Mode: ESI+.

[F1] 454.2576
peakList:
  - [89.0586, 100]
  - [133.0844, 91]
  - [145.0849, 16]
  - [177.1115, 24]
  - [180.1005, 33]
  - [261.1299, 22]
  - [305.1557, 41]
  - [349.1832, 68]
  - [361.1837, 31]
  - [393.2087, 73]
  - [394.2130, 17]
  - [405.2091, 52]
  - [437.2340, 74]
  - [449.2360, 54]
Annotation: Low-mass fragments fit 145.0849 C7H13O3+, 89.0586 C4H9O2+. Commonly read as 89.0586 (polyethylene glycol unit), though other structures fit. No formula scored well. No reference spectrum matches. Retention time: 219 s.

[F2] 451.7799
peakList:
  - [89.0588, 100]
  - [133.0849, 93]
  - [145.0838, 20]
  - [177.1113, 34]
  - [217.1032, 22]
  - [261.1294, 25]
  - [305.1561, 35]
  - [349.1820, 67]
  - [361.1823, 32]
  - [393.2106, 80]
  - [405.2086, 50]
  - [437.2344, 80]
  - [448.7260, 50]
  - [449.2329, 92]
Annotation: Low-mass fragments fit 89.0588 C4H9O2+. Commonly read as 89.0588 (polyethylene glycol unit), though other structures fit. No formula scored well. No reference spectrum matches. Retention time: 220 s.

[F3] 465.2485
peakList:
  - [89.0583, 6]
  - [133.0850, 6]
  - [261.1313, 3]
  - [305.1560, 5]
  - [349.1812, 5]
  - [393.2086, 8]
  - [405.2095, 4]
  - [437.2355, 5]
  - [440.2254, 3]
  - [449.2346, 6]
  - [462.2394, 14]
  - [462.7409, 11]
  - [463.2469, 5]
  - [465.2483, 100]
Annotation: Low-mass fragments fit 133.0850 C6H13O3+, 89.0583 C4H9O2+. Commonly read as 133.0850 (polyethylene glycol unit), 89.0583 (polyethylene glycol unit), though other structures fit. No formula scored well. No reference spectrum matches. Retention time: 220 s.

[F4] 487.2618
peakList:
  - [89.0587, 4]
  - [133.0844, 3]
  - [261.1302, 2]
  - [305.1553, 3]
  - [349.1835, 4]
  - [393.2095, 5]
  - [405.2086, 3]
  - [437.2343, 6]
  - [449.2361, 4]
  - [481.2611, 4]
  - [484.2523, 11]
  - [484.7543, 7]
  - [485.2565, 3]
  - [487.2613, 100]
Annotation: Low-mass fragments fit 89.0587 C4H9O2+. Commonly read as 89.0587 (polyethylene glycol unit), though other structures fit. No formula scored well. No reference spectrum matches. Retention time: 222 s.

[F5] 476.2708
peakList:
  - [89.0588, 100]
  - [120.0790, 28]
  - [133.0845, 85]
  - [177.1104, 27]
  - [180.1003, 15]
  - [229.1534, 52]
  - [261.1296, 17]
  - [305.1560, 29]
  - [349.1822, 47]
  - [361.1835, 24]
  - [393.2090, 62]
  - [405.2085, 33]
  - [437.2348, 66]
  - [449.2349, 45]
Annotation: Tentative composition C20H38N5O8+. The call may need more than this one scan. Retention time: 222 s.
Fragment ions: 89.0588 C4H9O2+; 120.0790 C8H10N+; 133.0845 C6H13O3+; 177.1104 C8H17O4+; 180.1003 C10H14NO2+; 229.1534 C11H21N2O3+; 305.1560 C14H25O7+; 393.2090 C19H29N4O5+ loss of CH9NO3; 405.2085 C20H29N4O5+ loss of H9NO3

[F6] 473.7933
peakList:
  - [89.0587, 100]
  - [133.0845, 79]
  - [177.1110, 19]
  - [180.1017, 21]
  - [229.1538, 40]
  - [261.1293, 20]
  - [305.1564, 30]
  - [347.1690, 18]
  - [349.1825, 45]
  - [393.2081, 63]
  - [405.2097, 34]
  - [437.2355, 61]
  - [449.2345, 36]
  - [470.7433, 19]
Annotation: Low-mass fragments fit 89.0587 C4H9O2+. Commonly read as 89.0587 (polyethylene glycol unit), though other structures fit. No formula scored well. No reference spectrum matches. Retention time: 223 s.

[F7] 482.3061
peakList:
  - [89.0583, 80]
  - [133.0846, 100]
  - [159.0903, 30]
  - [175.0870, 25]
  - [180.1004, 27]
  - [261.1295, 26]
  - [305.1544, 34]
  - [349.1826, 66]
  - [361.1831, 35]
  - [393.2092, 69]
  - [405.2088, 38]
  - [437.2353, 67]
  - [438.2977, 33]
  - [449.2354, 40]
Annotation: Low-mass fragments fit 159.0903 C10H11N2+, 89.0583 C4H9O2+. Commonly read as 159.0903 (tryptophan immonium), 89.0583 (polyethylene glycol unit), though other structures fit. No formula scored well. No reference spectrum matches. Retention time: 223 s.

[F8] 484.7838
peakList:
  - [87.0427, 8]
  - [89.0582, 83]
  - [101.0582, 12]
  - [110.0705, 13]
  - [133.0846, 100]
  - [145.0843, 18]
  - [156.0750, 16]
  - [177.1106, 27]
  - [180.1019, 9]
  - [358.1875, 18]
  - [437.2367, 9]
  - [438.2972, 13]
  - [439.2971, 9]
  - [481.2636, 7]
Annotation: Low-mass fragments fit 156.0750 C6H10N3O2+, 89.0582 C4H9O2+, 87.0427 C4H7O2+. Commonly read as 89.0582 (polyethylene glycol unit), though other structures fit. No formula scored well. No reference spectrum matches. Retention time: 224 s.

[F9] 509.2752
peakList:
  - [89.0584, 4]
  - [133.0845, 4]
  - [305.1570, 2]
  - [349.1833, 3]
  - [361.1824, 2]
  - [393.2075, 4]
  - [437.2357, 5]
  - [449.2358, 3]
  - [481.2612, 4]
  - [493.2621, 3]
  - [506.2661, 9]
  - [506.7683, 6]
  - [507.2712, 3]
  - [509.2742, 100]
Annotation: Low-mass fragments fit 89.0584 C4H9O2+. Commonly read as 89.0584 (polyethylene glycol unit), though other structures fit. No formula scored well. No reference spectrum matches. Retention time: 225 s.

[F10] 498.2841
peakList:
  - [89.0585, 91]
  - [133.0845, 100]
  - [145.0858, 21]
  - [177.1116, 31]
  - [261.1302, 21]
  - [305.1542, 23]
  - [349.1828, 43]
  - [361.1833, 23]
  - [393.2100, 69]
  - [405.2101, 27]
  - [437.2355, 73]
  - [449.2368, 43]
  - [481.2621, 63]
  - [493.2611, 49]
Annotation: Low-mass fragments fit 89.0585 C4H9O2+. Commonly read as 89.0585 (polyethylene glycol unit), though other structures fit. No formula scored well. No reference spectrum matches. Retention time: 225 s.

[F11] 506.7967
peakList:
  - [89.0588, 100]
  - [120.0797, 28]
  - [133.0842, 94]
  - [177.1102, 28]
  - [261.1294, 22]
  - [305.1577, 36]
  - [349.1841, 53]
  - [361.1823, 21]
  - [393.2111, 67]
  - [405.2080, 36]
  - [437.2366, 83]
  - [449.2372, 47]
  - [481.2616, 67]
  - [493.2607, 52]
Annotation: Low-mass fragments fit 120.0797 C8H10N+, 89.0588 C4H9O2+. Commonly read as 120.0797 (phenylalanine immonium), 89.0588 (polyethylene glycol unit), though other structures fit. No formula scored well. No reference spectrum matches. Retention time: 226 s.

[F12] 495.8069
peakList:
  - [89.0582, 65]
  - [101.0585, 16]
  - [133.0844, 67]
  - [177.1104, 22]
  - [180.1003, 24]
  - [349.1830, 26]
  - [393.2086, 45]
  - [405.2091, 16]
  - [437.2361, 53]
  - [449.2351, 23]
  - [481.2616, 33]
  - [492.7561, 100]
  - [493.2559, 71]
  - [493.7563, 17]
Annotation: Low-mass fragments fit 89.0582 C4H9O2+. Commonly read as 89.0582 (polyethylene glycol unit), though other structures fit. No formula scored well. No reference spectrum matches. Retention time: 226 s.

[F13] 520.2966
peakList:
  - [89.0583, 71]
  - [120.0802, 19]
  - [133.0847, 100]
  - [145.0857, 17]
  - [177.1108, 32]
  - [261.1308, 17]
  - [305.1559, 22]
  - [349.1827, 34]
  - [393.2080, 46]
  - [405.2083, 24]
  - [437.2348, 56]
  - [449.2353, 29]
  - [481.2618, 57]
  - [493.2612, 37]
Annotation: Low-mass fragments fit 120.0802 C8H10N+, 89.0583 C4H9O2+. Commonly read as 120.0802 (phenylalanine immonium), 89.0583 (polyethylene glycol unit), though other structures fit. No formula scored well. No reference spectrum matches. Retention time: 227 s.

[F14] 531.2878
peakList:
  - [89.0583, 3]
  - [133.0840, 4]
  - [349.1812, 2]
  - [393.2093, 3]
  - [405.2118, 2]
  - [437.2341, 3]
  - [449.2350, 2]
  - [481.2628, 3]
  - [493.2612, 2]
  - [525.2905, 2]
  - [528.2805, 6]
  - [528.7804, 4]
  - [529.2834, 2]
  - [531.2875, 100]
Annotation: Low-mass fragments fit 89.0583 C4H9O2+. Commonly read as 89.0583 (polyethylene glycol unit), though other structures fit. No formula scored well. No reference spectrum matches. Retention time: 229 s.

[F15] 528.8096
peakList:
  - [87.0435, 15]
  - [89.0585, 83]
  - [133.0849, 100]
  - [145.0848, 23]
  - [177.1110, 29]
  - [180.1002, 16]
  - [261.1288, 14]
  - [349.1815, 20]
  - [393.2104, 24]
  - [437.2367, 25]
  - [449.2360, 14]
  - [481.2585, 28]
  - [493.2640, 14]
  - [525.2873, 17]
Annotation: Low-mass fragments fit 89.0585 C4H9O2+, 87.0435 C4H7O2+. Commonly read as 89.0585 (polyethylene glycol unit), though other structures fit. No formula scored well. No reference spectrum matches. Retention time: 229 s.

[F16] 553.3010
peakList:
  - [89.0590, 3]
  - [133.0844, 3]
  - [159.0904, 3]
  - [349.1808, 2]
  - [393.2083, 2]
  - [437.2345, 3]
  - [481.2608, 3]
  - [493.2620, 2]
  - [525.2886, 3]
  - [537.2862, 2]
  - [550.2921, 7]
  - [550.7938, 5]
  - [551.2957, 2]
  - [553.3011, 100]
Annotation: Low-mass fragments fit 159.0904 C10H11N2+, 89.0590 C4H9O2+. Commonly read as 159.0904 (tryptophan immonium), 89.0590 (polyethylene glycol unit), though other structures fit. No formula scored well. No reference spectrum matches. Retention time: 230 s.

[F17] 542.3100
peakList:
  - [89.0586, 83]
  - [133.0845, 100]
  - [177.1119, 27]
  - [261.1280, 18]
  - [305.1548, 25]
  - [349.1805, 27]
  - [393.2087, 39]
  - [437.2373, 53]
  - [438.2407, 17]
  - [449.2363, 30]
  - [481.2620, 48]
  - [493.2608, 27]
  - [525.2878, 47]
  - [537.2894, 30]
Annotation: Low-mass fragments fit 89.0586 C4H9O2+. Commonly read as 89.0586 (polyethylene glycol unit), though other structures fit. No formula scored well. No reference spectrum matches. Retention time: 230 s.

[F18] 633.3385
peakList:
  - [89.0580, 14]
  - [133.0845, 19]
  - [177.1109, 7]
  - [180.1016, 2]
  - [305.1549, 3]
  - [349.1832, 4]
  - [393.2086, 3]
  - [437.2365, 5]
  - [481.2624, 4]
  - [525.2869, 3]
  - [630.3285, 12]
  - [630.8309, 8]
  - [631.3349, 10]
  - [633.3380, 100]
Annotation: Low-mass fragments fit 89.0580 C4H9O2+. Commonly read as 89.0580 (polyethylene glycol unit), though other structures fit. No formula scored well. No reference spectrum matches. Retention time: 232 s.

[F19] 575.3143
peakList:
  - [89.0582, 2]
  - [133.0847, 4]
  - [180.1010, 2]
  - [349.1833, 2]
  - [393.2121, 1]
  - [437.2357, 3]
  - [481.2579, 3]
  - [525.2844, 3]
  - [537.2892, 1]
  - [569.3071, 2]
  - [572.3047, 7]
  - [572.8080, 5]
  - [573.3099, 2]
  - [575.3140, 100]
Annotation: Low-mass fragments fit 89.0582 C4H9O2+. Commonly read as 89.0582 (polyethylene glycol unit), though other structures fit. No formula scored well. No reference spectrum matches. Retention time: 233 s.

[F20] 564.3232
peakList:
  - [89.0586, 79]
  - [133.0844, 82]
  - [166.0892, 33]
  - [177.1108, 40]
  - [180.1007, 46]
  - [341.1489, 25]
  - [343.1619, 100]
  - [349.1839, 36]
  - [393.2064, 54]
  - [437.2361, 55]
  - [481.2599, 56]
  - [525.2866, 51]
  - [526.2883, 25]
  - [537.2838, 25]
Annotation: Low-mass fragments fit 89.0586 C4H9O2+. Commonly read as 89.0586 (polyethylene glycol unit), though other structures fit. No formula scored well. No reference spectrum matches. Retention time: 234 s.

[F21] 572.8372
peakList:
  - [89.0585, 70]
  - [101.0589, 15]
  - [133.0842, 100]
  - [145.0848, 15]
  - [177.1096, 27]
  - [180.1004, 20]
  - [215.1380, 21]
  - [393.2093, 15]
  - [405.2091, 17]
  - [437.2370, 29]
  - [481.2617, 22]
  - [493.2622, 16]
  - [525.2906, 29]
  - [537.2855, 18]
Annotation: Low-mass fragments fit 89.0585 C4H9O2+. Commonly read as 89.0585 (polyethylene glycol unit), though other structures fit. No formula scored well. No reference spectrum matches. Retention time: 234 s.

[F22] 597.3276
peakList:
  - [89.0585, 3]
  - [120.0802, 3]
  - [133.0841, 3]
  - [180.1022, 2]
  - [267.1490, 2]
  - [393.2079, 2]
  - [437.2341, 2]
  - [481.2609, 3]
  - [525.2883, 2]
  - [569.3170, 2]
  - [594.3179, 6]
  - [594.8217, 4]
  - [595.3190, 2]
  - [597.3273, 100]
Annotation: Low-mass fragments fit 120.0802 C8H10N+, 89.0585 C4H9O2+. Commonly read as 120.0802 (phenylalanine immonium), 89.0585 (polyethylene glycol unit), though other structures fit. No formula scored well. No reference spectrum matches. Retention time: 235 s.

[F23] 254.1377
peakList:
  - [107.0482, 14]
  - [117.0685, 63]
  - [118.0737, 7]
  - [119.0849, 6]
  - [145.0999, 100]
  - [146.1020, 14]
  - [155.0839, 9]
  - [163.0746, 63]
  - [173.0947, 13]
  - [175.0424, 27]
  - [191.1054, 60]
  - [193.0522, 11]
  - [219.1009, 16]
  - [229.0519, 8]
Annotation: [M+NH4]+ of C13H16O4, probably Ibuprofen carboxy acid, CC(Cc1ccc(C(C)C(=O)O)cc1)C(=O)O. Class: Phenylpropanoic acids. Retention time: 240 s.
Chance of each structure for C13H16O4 [M+NH4]+: Ibuprofen carboxy acid, CC(Cc1ccc(C(C)C(=O)O)cc1)C(=O)O (0.84); 2-[3-(1-carboxyethyl)-5-methylphenyl]propanoic acid, Cc1cc(C(C)C(=O)O)cc(C(C)C(=O)O)c1 (0.04); not listed (0.12)
Fragment ions: 107.0482 C7H7O+; 117.0685 C9H9+; 119.0849 C9H11+; 145.0999 C11H13+; 155.0839 C12H11+ loss of CH9NO4; 163.0746 C10H11O2+ loss of C3H9NO2; 173.0947 C12H13O+ loss of CH7NO3; 191.1054 C12H15O2+ loss of CH5NO2; 219.1009 C13H15O3+ loss of H2O + NH3

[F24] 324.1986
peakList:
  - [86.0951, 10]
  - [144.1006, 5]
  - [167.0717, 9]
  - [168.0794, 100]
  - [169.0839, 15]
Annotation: Low-mass fragments fit 86.0951 C5H12N+. Ranked ion formulas (unconfirmed): C18H30NO2S+ 0.33. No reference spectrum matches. Retention time: 246 s.

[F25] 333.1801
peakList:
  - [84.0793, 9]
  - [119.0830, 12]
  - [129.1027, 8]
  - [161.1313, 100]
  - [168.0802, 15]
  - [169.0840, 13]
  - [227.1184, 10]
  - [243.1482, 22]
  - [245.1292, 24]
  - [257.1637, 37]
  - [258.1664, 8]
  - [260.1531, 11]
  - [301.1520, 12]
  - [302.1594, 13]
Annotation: Ion C18H25N2O4+, likely [M+H]+ of C18H24N2O4; structure open. Retention time: 249 s.
Fragment ions: 84.0793 C5H10N+; 161.1313 C12H17+; 168.0802 C12H10N+; 169.0840 C9H13O3+; 243.1482 C15H19N2O+ loss of C3H6O3; 257.1637 C16H21N2O+ loss of C2H4O3; 301.1520 C17H21N2O3+ loss of CH4O; 302.1594 C17H22N2O3+•

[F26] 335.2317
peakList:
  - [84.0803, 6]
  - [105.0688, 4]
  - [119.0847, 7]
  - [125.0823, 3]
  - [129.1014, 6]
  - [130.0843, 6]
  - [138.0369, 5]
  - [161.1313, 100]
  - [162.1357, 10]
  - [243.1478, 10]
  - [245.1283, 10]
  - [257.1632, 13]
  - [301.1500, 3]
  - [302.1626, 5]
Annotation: Ion C19H31N2O3+, likely [M+H]+ of C19H30N2O3; structure open. Retention time: 250 s.
Fragment ions: 84.0803 C5H10N+; 119.0847 C9H11+; 129.1014 C6H13N2O+; 130.0843 C6H12NO2+; 161.1313 C12H17+; 257.1632 C16H21N2O+ loss of C3H10O2

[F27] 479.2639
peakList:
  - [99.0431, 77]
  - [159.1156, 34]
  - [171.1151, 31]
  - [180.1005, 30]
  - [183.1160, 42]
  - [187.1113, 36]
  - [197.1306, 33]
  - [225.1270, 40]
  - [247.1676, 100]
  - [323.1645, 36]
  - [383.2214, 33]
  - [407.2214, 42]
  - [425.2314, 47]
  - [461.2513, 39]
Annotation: Ion C26H39O8+, likely [M+H]+ of C26H38O8; structure open. Retention time: 251 s.
Chance of each structure for C26H38O8 [M+H]+: C=C1CC2C(C)(CCC(=O)O)C(C(C)(C)O)CCC2(C)C2C(=O)OC(C)(C(=O)OC)C(=O)C12C (0.18); C=C1CC2C(C)(CCC(=O)O)C(C(C)(C)O)CCC2(C)C2(C(=O)OC)C(=O)C(C)(O)C(=O)C12C (0.04); not listed (0.78)
Fragment ions: 99.0431 C5H7O2+; 159.1156 C12H15+; 171.1151 C13H15+; 183.1160 C14H15+; 187.1113 C13H15O+; 197.1306 C15H17+; 247.1676 C16H23O2+; 461.2513 C26H37O7+ loss of H2O

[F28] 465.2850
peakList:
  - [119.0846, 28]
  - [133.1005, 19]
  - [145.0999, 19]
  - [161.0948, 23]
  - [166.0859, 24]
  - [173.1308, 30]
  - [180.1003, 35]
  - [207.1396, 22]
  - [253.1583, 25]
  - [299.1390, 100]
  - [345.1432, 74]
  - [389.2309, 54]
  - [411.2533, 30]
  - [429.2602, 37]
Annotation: Tentative composition C26H41O7+. This scan alone may not settle the call. Retention time: 252 s.

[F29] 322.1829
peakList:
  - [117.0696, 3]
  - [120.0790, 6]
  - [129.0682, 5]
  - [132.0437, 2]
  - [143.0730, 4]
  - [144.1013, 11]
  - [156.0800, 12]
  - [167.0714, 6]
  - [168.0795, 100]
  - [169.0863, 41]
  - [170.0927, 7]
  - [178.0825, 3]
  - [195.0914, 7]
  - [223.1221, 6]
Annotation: Low-mass fragments fit 144.1013 C7H14NO2+, 120.0790 C8H10N+. Ranked ion formulas (unconfirmed): C18H28NO2S+ 0.42. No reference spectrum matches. Retention time: 254 s.

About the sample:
Sample origin: Homo sapiens
Mass spectrometer: maXis
Preparation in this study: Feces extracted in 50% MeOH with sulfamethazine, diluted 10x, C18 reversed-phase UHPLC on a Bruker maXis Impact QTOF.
Sample: extract: 50% methanol; clinical group: HIV infection with opioid and methamphetamine addiction; method: C18 RP-UHPLC, Bruker maXis Impact; material: feces; treatment: no buffer
Dataset: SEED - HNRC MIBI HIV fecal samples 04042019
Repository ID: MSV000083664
